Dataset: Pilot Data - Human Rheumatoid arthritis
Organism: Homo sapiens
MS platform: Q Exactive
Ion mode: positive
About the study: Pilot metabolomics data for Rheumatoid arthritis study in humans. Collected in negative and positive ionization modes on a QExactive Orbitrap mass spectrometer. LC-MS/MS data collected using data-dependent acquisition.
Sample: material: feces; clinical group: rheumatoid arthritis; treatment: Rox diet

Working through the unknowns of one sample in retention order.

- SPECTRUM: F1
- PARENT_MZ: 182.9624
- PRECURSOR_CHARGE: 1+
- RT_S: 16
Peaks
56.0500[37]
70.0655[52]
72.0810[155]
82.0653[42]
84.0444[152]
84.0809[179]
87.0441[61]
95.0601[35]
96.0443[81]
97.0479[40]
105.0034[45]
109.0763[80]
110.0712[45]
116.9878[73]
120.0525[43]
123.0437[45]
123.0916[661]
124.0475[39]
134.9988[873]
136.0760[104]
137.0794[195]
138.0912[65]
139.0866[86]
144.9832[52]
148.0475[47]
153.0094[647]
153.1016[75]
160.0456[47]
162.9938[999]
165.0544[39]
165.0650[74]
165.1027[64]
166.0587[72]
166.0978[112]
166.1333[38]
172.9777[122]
No formula scored well. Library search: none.

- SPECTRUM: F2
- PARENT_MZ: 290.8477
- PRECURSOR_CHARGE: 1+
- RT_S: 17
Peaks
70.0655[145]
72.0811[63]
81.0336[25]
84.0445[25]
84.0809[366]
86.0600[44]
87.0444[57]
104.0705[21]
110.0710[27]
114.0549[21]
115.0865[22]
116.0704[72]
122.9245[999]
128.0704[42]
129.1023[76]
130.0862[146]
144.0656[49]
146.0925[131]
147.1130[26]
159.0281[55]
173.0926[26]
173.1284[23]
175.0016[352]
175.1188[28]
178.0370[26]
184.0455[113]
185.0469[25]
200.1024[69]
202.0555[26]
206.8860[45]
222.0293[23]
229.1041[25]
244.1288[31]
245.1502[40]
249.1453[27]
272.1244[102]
Small ions: 87.0444 C4H7O2+, 84.0809 C5H10N+, 72.0811 C4H10N+, 70.0655 C4H8N+. Possible markers: 84.0809 (lysine or pipecolate immonium). No formula scored well. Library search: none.

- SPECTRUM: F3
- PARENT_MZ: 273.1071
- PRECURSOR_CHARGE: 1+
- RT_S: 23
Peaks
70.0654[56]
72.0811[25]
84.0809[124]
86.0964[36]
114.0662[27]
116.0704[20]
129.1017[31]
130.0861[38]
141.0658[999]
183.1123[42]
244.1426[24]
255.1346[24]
Mass differences fit C5H8O4 to 141.0658. Tentative formulas, best first: C11H17N2O6+ (score 0.73, explains 76%). The first would be C11H16N2O6 as [M+H]+. If C11H17N2O6+: main product ions: 183.1123 C9H15N2O2+, 141.0658 C6H9N2O2+, 84.0809 C5H10N+, 70.0654 C4H8N+. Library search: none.
